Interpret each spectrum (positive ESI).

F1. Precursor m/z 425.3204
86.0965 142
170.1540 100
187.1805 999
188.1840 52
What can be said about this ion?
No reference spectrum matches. Formula candidates: C20H45N2O7+ (score 0.08, explains 88%). Small ions: 86.0965 C5H12N+. Observed at 0.8 min.

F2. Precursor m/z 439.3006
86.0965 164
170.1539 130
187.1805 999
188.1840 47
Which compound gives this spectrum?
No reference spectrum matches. Formula candidates: C20H43N2O8+ (score 0.19, explains 90%). Small ions: 86.0965 C5H12N+. Commonly read as 86.0965 (leucine or isoleucine immonium), though other structures fit. Observed at 0.9 min.

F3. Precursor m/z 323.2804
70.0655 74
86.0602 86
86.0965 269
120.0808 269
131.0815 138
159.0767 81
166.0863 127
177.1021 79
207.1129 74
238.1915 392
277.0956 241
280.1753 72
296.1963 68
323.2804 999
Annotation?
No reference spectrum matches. No confident formula. Small ions: 120.0808 C8H10N+, 86.0965 C5H12N+, 86.0602 C4H8NO+, 70.0655 C4H8N+. Commonly read as 120.0808 (phenylalanine immonium), 86.0965 (leucine or isoleucine immonium), 70.0655 (proline immonium), though other structures fit. Observed at 1.0 min.

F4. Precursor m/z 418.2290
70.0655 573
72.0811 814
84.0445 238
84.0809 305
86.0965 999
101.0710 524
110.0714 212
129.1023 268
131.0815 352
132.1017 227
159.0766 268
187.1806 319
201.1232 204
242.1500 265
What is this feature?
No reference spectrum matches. No confident formula. Small ions: 131.0815 C5H11N2O2+, 101.0710 C4H9N2O+, 86.0965 C5H12N+, 84.0809 C5H10N+, 84.0445 C4H6NO+, 72.0811 C4H10N+, 70.0655 C4H8N+. Commonly read as 86.0965 (leucine or isoleucine immonium), 84.0809 (lysine or pipecolate immonium), 84.0445 (glutamate or glutamine fragment), though other structures fit. Observed at 1.0 min.

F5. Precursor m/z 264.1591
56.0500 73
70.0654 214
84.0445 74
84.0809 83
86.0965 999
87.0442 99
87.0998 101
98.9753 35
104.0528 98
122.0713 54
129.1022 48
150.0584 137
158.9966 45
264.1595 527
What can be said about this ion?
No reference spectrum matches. Formula candidates: C15H22NO3+ (score 0.21, explains 61%). Small ions: 87.0442 C4H7O2+, 86.0965 C5H12N+, 84.0809 C5H10N+, 84.0445 C4H6NO+, 70.0654 C4H8N+, 56.0500 C3H6N+. Commonly read as 86.0965 (leucine or isoleucine immonium), 70.0654 (proline immonium), though other structures fit. Observed at 1.0 min.

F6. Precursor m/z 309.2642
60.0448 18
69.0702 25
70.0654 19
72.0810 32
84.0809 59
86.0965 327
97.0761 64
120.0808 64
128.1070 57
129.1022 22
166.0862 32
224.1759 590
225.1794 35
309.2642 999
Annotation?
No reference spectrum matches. Formula candidates: C17H33N4O+ (score 0.09, explains 83%). Small ions: 120.0808 C8H10N+, 97.0761 C5H9N2+, 86.0965 C5H12N+, 84.0809 C5H10N+, 72.0810 C4H10N+. Commonly read as 86.0965 (leucine or isoleucine immonium), though other structures fit. Observed at 1.0 min.

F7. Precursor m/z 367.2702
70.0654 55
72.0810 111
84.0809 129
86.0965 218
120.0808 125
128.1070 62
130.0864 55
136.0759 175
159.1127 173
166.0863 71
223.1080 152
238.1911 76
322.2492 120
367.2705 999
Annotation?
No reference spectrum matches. Formula candidates: C19H35N4O3+ (score 0.33, explains 100%). Precursor loses CH3NO to 322.2492. Small ions: 120.0808 C8H10N+, 86.0965 C5H12N+, 84.0809 C5H10N+, 72.0810 C4H10N+, 70.0654 C4H8N+. Commonly read as 120.0808 (phenylalanine immonium), 86.0965 (leucine or isoleucine immonium), 84.0809 (lysine or pipecolate immonium), though other structures fit. Observed at 1.0 min.

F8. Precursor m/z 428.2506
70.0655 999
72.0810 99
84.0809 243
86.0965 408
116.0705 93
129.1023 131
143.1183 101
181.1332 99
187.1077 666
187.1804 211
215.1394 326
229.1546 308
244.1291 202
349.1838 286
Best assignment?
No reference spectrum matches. Formula candidates: C19H34N5O6+ (score 0.12, explains 94%). Small ions: 143.1183 C7H15N2O+, 116.0705 C5H10NO2+, 86.0965 C5H12N+, 84.0809 C5H10N+, 72.0810 C4H10N+, 70.0655 C4H8N+. Commonly read as 86.0965 (leucine or isoleucine immonium), 84.0809 (lysine or pipecolate immonium), 70.0655 (proline immonium), though other structures fit. Observed at 1.1 min.

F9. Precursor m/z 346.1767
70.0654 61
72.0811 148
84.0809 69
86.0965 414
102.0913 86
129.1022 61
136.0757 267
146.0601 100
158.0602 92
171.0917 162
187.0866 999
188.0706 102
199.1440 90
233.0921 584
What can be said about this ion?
Ion C18H24N3O4+, likely [M+H]+ of C18H23N3O4; structure open. Class: Carboxylic acids and derivatives. A better scan would help confirm this. Estimated probability 0.77. Observed at 1.1 min.
Peak formulas, by exact mass: m/z 233.0921 C12H13N2O3+; m/z 199.1440 C10H19N2O2+; m/z 188.0706 C11H10NO2+; m/z 187.0866 C11H11N2O+; m/z 171.0917 C11H11N2+; m/z 158.0602 C10H8NO+; m/z 146.0601 C9H8NO+; m/z 136.0757 C8H10NO+; m/z 129.1022 C6H13N2O+; m/z 102.0913 C5H12NO+; m/z 86.0965 C5H12N+; m/z 84.0809 C5H10N+; m/z 72.0811 C4H10N+; m/z 70.0654 C4H8N+

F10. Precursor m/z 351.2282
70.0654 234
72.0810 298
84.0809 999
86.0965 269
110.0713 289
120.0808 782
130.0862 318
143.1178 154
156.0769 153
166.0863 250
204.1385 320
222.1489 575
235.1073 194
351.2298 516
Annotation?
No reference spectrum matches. Formula candidates: C19H31N2O4+ (score 0.24, explains 87%). Small ions: 120.0808 C8H10N+, 86.0965 C5H12N+, 84.0809 C5H10N+, 72.0810 C4H10N+, 70.0654 C4H8N+. Commonly read as 120.0808 (phenylalanine immonium), 86.0965 (leucine or isoleucine immonium), 84.0809 (lysine or pipecolate immonium), though other structures fit. Observed at 1.1 min.

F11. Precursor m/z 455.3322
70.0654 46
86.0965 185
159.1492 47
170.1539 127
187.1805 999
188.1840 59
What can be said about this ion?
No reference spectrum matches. Formula candidates: C21H47N2O8+ (score 0.14, explains 86%). Small ions: 86.0965 C5H12N+. Commonly read as 86.0965 (leucine or isoleucine immonium), though other structures fit. Observed at 1.1 min.

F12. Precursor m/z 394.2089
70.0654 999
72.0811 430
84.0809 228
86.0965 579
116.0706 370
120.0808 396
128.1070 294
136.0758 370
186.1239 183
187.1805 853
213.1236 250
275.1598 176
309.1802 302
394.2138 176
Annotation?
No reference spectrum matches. No confident formula. Small ions: 120.0808 C8H10N+, 116.0706 C5H10NO2+, 86.0965 C5H12N+, 84.0809 C5H10N+, 72.0811 C4H10N+, 70.0654 C4H8N+. Commonly read as 120.0808 (phenylalanine immonium), 86.0965 (leucine or isoleucine immonium), 84.0809 (lysine or pipecolate immonium), though other structures fit. Observed at 1.1 min.

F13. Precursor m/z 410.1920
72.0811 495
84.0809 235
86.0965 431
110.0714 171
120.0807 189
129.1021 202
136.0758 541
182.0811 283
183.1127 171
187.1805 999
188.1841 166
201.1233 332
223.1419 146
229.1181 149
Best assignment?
[M+H]+ of C19H27N3O7; a weak lead is Glu-Val-Tyr, CC(C)C(NC(=O)C(N)CCC(=O)O)C(=O)NC(Cc1ccc(O)cc1)C(=O)O or something close to it. Estimated probability 0.65. Observed at 1.1 min.
Structure candidates for C19H27N3O7 [M+H]+, most likely first: Glu-Val-Tyr, CC(C)C(NC(=O)C(N)CCC(=O)O)C(=O)NC(Cc1ccc(O)cc1)C(=O)O, p=65%; Val-Glu-Tyr, CC(C)C(N)C(=O)NC(CCC(=O)O)C(=O)NC(Cc1ccc(O)cc1)C(=O)O, p=6%; other, p=29%
Peak formulas, by exact mass: m/z 229.1181 C10H17N2O4+; m/z 201.1233 C9H17N2O3+; m/z 187.1805 C10H23N2O+; m/z 183.1127 C9H15N2O2+; m/z 182.0811 C9H12NO3+; m/z 136.0758 C8H10NO+; m/z 129.1021 C6H13N2O+; m/z 120.0807 C8H10N+; m/z 110.0714 C5H8N3+; m/z 86.0965 C5H12N+; m/z 84.0809 C5H10N+; m/z 72.0811 C4H10N+

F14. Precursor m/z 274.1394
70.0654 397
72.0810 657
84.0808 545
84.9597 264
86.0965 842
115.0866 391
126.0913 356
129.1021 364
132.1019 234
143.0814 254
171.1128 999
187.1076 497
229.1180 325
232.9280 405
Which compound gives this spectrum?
Ion C11H20N3O5+, likely [M+H]+ of C11H19N3O5; structure open. Estimated probability 0.77. Observed at 1.1 min.
Peak formulas, by exact mass: m/z 229.1180 C10H17N2O4+; m/z 187.1076 C8H15N2O3+; m/z 171.1128 C8H15N2O2+; m/z 143.0814 C6H11N2O2+; m/z 132.1019 C6H14NO2+; m/z 129.1021 C6H13N2O+; m/z 126.0913 C7H12NO+; m/z 115.0866 C5H11N2O+; m/z 86.0965 C5H12N+; m/z 84.0808 C5H10N+; m/z 72.0810 C4H10N+; m/z 70.0654 C4H8N+

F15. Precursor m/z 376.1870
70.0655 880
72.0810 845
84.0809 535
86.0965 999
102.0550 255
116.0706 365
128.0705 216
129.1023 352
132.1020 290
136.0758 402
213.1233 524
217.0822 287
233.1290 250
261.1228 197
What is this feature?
Ion C19H26N3O5+, likely [M+H]+ of C19H25N3O5; structure open. A better scan would help confirm this. Estimated probability 0.72. Observed at 1.1 min.
Structure candidates for C19H25N3O5 [M+H]+, most likely first: Tyr-Pro-Pro, NC(Cc1ccc(O)cc1)C(=O)N1CCCC1C(=O)N1CCCC1C(=O)O, p=14%; Pro-Tyr-Pro, O=C(NC(Cc1ccc(O)cc1)C(=O)N1CCCC1C(=O)O)C1CCCN1, p=6%; other, p=80%
Peak formulas, by exact mass: m/z 261.1228 C14H17N2O3+; m/z 233.1290 C13H17N2O2+; m/z 217.0822 C8H13N2O5+; m/z 213.1233 C10H17N2O3+; m/z 136.0758 C8H10NO+; m/z 132.1020 C6H14NO2+; m/z 129.1023 C6H13N2O+; m/z 128.0705 C6H10NO2+; m/z 116.0706 C5H10NO2+; m/z 102.0550 C4H8NO2+; m/z 86.0965 C5H12N+; m/z 84.0809 C5H10N+; m/z 72.0810 C4H10N+; m/z 70.0655 C4H8N+

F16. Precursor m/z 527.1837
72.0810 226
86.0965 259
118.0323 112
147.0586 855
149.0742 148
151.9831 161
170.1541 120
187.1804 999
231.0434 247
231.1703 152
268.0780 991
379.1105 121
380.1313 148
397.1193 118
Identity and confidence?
Ion C19H35N4O9S2+, likely [M+H]+ of C19H34N4O9S2; structure open. Estimated probability 0.75. Observed at 1.1 min.
Structure candidates for C19H34N4O9S2 [M+H]+, most likely first: CC(C)(CO)C(O)C(=O)NCCC(=O)NCCSSCC(NC(=O)CCC(N)C(=O)O)C(=O)O (in silico), p=13%; other, p=87%
Peak formulas, by exact mass: m/z 380.1313 C14H26N3O5S2+; m/z 231.1703 C11H23N2O3+; m/z 187.1804 C10H23N2O+; m/z 170.1541 C10H20NO+; m/z 149.0742 C5H13N2OS+; m/z 147.0586 C5H11N2OS+; m/z 118.0323 C4H8NOS+; m/z 86.0965 C5H12N+; m/z 72.0810 C4H10N+

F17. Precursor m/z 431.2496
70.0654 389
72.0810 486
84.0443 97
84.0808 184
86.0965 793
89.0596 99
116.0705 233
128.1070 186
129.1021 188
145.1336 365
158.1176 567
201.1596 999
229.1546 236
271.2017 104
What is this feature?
Best ion formula, uncertain: C19H35N4O7+. A better scan would help confirm this. Estimated probability 0.77. Observed at 1.1 min.
Peak formulas, by exact mass: m/z 271.2017 C14H27N2O3+; m/z 229.1546 C11H21N2O3+; m/z 201.1596 C10H21N2O2+; m/z 158.1176 C8H16NO2+; m/z 145.1336 C7H17N2O+; m/z 129.1021 C6H13N2O+; m/z 128.1070 C7H14NO+; m/z 116.0705 C5H10NO2+; m/z 89.0596 C4H9O2+; m/z 86.0965 C5H12N+; m/z 84.0808 C5H10N+; m/z 84.0443 C4H6NO+; m/z 72.0810 C4H10N+; m/z 70.0654 C4H8N+

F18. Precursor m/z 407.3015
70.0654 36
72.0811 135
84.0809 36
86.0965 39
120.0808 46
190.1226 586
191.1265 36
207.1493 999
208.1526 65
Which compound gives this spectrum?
Best ion formula, uncertain: C22H39N4O3+. Estimated probability 0.51. Observed at 1.1 min.
Peak formulas, by exact mass: m/z 207.1493 C12H19N2O+; m/z 190.1226 C12H16NO+; m/z 120.0808 C8H10N+; m/z 72.0811 C4H10N+

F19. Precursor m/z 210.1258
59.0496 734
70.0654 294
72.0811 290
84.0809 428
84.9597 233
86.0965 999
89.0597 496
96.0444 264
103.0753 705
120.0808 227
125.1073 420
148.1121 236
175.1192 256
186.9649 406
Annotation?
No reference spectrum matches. Formula candidates: C8H21NO3P+ (score 0.13, explains 68%). Small ions: 148.1121 C10H14N+, 120.0808 C8H10N+, 89.0597 C4H9O2+, 86.0965 C5H12N+, 84.0809 C5H10N+, 72.0811 C4H10N+, 70.0654 C4H8N+, 59.0496 C3H7O+. Commonly read as 120.0808 (phenylalanine immonium), 89.0597 (polyethylene glycol unit), 86.0965 (leucine or isoleucine immonium), though other structures fit. Observed at 1.2 min.

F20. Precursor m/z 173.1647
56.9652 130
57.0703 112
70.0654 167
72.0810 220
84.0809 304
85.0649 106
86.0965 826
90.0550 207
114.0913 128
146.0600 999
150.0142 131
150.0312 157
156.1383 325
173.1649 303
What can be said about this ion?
Ion C9H21N2O+, likely [M+H]+ of C9H20N2O; structure open. Estimated probability 0.97. Observed at 1.2 min.
Peak formulas, by exact mass: m/z 173.1649 C9H21N2O+ precursor; m/z 156.1383 C9H18NO+; m/z 114.0913 C6H12NO+; m/z 86.0965 C5H12N+; m/z 85.0649 C5H9O+; m/z 84.0809 C5H10N+; m/z 72.0810 C4H10N+; m/z 70.0654 C4H8N+; m/z 57.0703 C4H9+

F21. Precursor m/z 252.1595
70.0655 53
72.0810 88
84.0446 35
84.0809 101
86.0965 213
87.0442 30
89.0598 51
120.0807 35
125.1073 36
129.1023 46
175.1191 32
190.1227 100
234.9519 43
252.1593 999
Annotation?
Best ion formula, uncertain: C14H22NO3+. Estimated probability 0.63. Observed at 1.2 min.
Peak formulas, by exact mass: m/z 252.1593 C14H22NO3+ precursor; m/z 190.1227 C12H16NO+; m/z 120.0807 C8H10N+; m/z 87.0442 C4H7O2+; m/z 86.0965 C5H12N+; m/z 84.0809 C5H10N+; m/z 84.0446 C4H6NO+; m/z 72.0810 C4H10N+; m/z 70.0655 C4H8N+

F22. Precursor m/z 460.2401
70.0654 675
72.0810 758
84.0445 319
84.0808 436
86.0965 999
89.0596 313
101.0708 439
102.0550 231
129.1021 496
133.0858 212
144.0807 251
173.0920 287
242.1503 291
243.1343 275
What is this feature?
Ion C19H34N5O8+, likely [M+H]+ of C19H33N5O8; structure open. Estimated probability 0.88. Observed at 1.2 min.
Peak formulas, by exact mass: m/z 243.1343 C11H19N2O4+; m/z 242.1503 C11H20N3O3+; m/z 173.0920 C7H13N2O3+; m/z 144.0807 C10H10N+; m/z 129.1021 C6H13N2O+; m/z 102.0550 C4H8NO2+; m/z 101.0708 C4H9N2O+; m/z 89.0596 C4H9O2+; m/z 86.0965 C5H12N+; m/z 84.0808 C5H10N+; m/z 84.0445 C4H6NO+; m/z 72.0810 C4H10N+; m/z 70.0654 C4H8N+

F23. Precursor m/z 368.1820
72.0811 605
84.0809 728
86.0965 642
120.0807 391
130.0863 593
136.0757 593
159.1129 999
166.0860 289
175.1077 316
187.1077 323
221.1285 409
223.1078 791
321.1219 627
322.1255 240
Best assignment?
Best ion formula, uncertain: C17H26N3O6+. This spectrum alone may not be enough to confirm it. Estimated probability 0.59. Observed at 1.2 min.
Structure candidates for C17H25N3O6 [M+H]+, most likely first: Ser-Tyr-Val, CC(C)C(NC(=O)C(Cc1ccc(O)cc1)NC(=O)C(N)CO)C(=O)O, p=25%; Tyr-Ser-Val, CC(C)C(NC(=O)C(CO)NC(=O)C(N)Cc1ccc(O)cc1)C(=O)O, p=16%; other, p=59%
Peak formulas, by exact mass: m/z 321.1219 C16H19NO6+•; m/z 223.1078 C11H15N2O3+; m/z 221.1285 C12H17N2O2+; m/z 187.1077 C8H15N2O3+; m/z 175.1077 C7H15N2O3+; m/z 166.0860 C9H12NO2+; m/z 159.1129 C7H15N2O2+; m/z 136.0757 C8H10NO+; m/z 130.0863 C6H12NO2+; m/z 120.0807 C8H10N+; m/z 86.0965 C5H12N+; m/z 84.0809 C5H10N+; m/z 72.0811 C4H10N+

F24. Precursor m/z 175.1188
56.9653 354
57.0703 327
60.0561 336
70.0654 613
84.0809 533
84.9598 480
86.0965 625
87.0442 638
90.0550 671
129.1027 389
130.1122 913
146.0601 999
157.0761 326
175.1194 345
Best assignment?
Best ion formula, uncertain: C6H15N4O2+. Observed at 1.2 min.

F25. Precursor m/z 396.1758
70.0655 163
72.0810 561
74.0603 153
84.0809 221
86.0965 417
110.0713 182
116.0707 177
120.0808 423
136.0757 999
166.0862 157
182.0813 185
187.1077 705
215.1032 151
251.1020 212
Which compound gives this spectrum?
[M+H]+ of C18H25N3O7; a weak lead is Asp-Val-Tyr, CC(C)C(NC(=O)C(N)CC(=O)O)C(=O)NC(Cc1ccc(O)cc1)C(=O)O or something close to it. Class: Polypeptides. Estimated probability 0.57. Observed at 1.2 min.
Structure candidates for C18H25N3O7 [M+H]+, most likely first: Asp-Val-Tyr, CC(C)C(NC(=O)C(N)CC(=O)O)C(=O)NC(Cc1ccc(O)cc1)C(=O)O, p=57%; Val-Asp-Tyr, CC(C)C(N)C(=O)NC(CC(=O)O)C(=O)NC(Cc1ccc(O)cc1)C(=O)O, p=6%; other, p=37%
Peak formulas, by exact mass: m/z 251.1020 C12H15N2O4+; m/z 215.1032 C9H15N2O4+; m/z 187.1077 C8H15N2O3+; m/z 182.0813 C9H12NO3+; m/z 166.0862 C9H12NO2+; m/z 136.0757 C8H10NO+; m/z 120.0808 C8H10N+; m/z 116.0707 C5H10NO2+; m/z 110.0713 C5H8N3+; m/z 86.0965 C5H12N+; m/z 84.0809 C5H10N+; m/z 74.0603 C3H8NO+; m/z 72.0810 C4H10N+; m/z 70.0655 C4H8N+

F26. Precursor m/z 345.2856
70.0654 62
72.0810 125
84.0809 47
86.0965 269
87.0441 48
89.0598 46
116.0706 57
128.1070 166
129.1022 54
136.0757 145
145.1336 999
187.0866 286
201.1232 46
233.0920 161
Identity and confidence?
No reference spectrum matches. Formula candidates: C17H37N4O3+ (score 0.14, explains 88%). Small ions: 116.0706 C5H10NO2+, 86.0965 C5H12N+, 72.0810 C4H10N+, 70.0654 C4H8N+. Commonly read as 86.0965 (leucine or isoleucine immonium), though other structures fit. Observed at 1.2 min.

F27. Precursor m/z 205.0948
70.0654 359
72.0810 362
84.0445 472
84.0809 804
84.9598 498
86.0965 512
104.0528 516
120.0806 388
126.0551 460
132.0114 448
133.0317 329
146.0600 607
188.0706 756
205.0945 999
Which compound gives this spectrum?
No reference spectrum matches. No confident formula. Small ions: 126.0551 C6H8NO2+, 120.0806 C8H10N+, 86.0965 C5H12N+, 84.0809 C5H10N+, 84.0445 C4H6NO+, 72.0810 C4H10N+, 70.0654 C4H8N+. Commonly read as 120.0806 (phenylalanine immonium), 86.0965 (leucine or isoleucine immonium), 84.0809 (lysine or pipecolate immonium), though other structures fit. Observed at 1.3 min.

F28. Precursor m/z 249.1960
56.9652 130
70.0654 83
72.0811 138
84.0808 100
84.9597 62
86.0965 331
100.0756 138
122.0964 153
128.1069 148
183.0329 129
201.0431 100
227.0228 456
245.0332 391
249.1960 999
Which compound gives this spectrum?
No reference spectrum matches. No confident formula. Small ions: 122.0964 C8H12N+, 86.0965 C5H12N+, 84.0808 C5H10N+, 72.0811 C4H10N+, 70.0654 C4H8N+. Commonly read as 86.0965 (leucine or isoleucine immonium), 84.0808 (lysine or pipecolate immonium), 70.0654 (proline immonium), though other structures fit. Observed at 1.4 min.

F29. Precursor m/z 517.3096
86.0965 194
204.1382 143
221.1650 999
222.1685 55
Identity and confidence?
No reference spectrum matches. Formula candidates: C25H45N2O9+ (score 0.10, explains 92%). Small ions: 86.0965 C5H12N+. Commonly read as 86.0965 (leucine or isoleucine immonium), though other structures fit. Observed at 1.6 min.

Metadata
Sample origin: Homo sapiens
MS platform: Q Exactive
Study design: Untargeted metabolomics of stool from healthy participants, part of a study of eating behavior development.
Extract: ethanol-water (9:1)
Method: C18 RP-UHPLC, Q Exactive, positive mode
Clinical group: healthy
Material: stool
Project: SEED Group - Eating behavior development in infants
